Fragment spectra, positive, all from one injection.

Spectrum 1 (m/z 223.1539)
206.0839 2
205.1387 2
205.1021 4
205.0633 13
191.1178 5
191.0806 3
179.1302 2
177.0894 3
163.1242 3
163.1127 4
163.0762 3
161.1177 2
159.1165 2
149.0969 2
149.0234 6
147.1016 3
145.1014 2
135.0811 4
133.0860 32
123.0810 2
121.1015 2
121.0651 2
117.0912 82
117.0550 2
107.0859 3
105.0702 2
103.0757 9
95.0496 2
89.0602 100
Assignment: [M+H]+ of C10H22O5; best candidate, uncertain: 3,6,9,12-Tetraoxatetradecan-1-ol, CCOCCOCCOCCOCCO. Observed at 3.4 min.
Ranked candidates for C10H22O5 [M+H]+: 3,6,9,12-Tetraoxatetradecan-1-ol, CCOCCOCCOCCOCCO (0.56); something else (0.44)
Assigned peaks: 89.0602 C4H9O2+; 103.0757 C5H11O2+; 117.0912 C6H13O2+

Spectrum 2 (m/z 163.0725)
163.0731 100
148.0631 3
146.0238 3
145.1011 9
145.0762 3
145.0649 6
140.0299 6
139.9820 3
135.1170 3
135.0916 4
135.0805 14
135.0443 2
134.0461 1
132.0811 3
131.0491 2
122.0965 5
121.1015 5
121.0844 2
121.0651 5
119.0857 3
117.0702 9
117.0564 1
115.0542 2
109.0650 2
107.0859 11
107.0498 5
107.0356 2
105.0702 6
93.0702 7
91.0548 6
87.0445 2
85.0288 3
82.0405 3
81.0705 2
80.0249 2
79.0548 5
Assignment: Low-mass fragments fit 134.0461 C5H4N5+, 121.0651 C8H9O+, 109.0650 C7H9O+, 107.0859 C8H11+, 107.0356 C4H3N4+, 93.0702 C7H9+, 87.0445 C4H7O2+, 85.0288 C4H5O2+, 82.0405 C3H4N3+. Observed at 3.5 min.

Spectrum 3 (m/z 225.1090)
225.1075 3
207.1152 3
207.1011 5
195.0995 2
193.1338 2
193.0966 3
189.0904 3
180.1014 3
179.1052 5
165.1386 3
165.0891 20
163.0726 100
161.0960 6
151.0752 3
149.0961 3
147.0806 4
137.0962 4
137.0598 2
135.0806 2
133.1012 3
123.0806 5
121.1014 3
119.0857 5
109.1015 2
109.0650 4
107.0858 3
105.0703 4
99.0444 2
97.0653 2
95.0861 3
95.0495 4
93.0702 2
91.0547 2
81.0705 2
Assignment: Ion formula probably C10H18NaO4+. This spectrum alone may not be enough to confirm it. Observed at 3.5 min.
Assigned peaks: 119.0857 C9H11+; 123.0806 C8H11O+; 137.0962 C9H13O+ loss of CH5NaO3; 147.0806 C10H11O+ loss of H7NaO3; 163.0726 C8H12NaO2+ loss of C2H6O2; 165.0891 C8H14NaO2+ loss of C2H4O2; 179.1052 C9H16NaO2+ loss of CH2O2; 225.1075 C10H18NaO4+ (precursor)

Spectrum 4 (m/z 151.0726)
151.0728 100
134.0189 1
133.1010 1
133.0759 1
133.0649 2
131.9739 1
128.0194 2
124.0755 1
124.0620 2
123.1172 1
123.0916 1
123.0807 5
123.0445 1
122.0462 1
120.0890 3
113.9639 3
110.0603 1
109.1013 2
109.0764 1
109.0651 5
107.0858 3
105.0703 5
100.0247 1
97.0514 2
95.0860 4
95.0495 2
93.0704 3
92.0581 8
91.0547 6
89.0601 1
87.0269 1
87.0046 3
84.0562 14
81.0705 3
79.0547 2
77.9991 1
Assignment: Ion formula probably C5H7N6+. May be an in-source fragment. Observed at 3.5 min.

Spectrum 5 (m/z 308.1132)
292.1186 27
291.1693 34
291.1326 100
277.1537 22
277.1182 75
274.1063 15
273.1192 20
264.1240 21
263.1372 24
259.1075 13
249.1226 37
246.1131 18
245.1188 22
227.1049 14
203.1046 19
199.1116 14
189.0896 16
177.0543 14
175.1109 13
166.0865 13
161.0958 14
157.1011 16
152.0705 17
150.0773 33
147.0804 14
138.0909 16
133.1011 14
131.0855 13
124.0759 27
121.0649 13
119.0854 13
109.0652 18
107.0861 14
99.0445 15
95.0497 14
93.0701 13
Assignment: Neutral losses: CO2 to 264.1240. Low-mass fragments fit 166.0865 C9H12NO2+, 161.0958 C11H13O+, 152.0705 C8H10NO2+, 150.0773 C6H8N5+, 138.0909 C8H12NO+, 131.0855 C10H11+, 124.0759 C7H10NO+, 121.0649 C8H9O+, 119.0854 C9H11+, 109.0652 C7H9O+, 99.0445 C5H7O2+, 93.0701 C7H9+. Observed at 3.6 min.

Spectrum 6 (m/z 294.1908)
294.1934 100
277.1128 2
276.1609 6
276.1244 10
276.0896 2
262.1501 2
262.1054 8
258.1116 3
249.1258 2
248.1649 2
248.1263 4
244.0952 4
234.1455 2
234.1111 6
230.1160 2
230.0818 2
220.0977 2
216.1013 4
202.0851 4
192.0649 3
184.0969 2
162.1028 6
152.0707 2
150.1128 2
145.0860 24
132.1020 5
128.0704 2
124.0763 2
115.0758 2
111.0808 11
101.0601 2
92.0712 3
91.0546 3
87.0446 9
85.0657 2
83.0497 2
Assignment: Low-mass fragments fit 162.1028 C9H12N3+, 150.1128 C6H16NO3+, 145.0860 C7H13O3+, 132.1020 C6H14NO2+, 115.0758 C6H11O2+, 111.0808 C7H11O+, 101.0601 C5H9O2+, 91.0546 C7H7+. Observed at 3.7 min.

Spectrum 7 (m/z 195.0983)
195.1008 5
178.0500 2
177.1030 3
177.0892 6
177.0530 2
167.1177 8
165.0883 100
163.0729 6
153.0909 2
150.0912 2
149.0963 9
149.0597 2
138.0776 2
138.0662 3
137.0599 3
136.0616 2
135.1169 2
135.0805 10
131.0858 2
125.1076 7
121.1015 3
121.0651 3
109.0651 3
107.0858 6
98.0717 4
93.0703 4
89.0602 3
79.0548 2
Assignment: Ranked ion formulas (unconfirmed): C7H11N6O+ 0.16. Neutral losses: CH2O to 165.0883. Low-mass fragments fit 125.1076 C7H13N2+. Observed at 3.7 min.

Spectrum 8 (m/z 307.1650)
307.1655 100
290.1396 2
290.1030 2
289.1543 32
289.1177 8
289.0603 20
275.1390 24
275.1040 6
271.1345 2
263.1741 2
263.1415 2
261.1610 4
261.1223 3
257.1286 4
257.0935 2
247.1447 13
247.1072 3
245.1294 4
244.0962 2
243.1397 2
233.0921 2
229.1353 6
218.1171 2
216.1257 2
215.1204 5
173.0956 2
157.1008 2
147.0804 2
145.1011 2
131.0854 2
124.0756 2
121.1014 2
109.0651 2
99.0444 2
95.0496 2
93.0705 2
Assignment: Likely formula C16H22N2O4 ([M+H]+, ion C16H23N2O4+). Observed at 3.7 min.
Ranked candidates for C16H22N2O4 [M+H]+: Diatretol, COC1(CC(C)C)NC(=O)C(O)(Cc2ccccc2)NC1=O (0.15); something else (0.85)
Assigned peaks: 93.0705 C7H9+; 95.0496 C6H7O+; 99.0444 C5H7O2+; 109.0651 C7H9O+; 124.0756 C7H10NO+; 131.0854 C10H11+; 145.1011 C11H13+; 147.0804 C10H11O+; 157.1008 C12H13+; 173.0956 C12H13O+; 218.1171 C13H16NO2+ loss of C3H7NO2; 233.0921 C12H13N2O3+ loss of C4H10O; 244.0962 C14H14NO3+ loss of C2H9NO; 245.1294 C14H17N2O2+ loss of C2H6O2; 247.1072 C13H15N2O3+ loss of C3H8O; 247.1447 C14H19N2O2+ loss of C2H4O2; 257.1286 C15H17N2O2+ loss of CH6O2; 275.1390 C15H19N2O3+ loss of CH4O; 289.1543 C16H21N2O3+ loss of H2O; 290.1396 C16H20NO4+ loss of NH3; 307.1655 C16H23N2O4+ (precursor)

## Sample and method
Source given for the study: environmental samples
MS platform: Q Exactive
Study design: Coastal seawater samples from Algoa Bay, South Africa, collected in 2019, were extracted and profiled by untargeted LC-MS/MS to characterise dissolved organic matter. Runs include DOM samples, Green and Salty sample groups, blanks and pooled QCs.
Preparation in this study: Seawater solid-phase extraction on PPL cartridges, analysed by untargeted LC-MS/MS on a Q Exactive.
Extract: PPL solid-phase extraction
Material: coastal sea water DOM
Dataset: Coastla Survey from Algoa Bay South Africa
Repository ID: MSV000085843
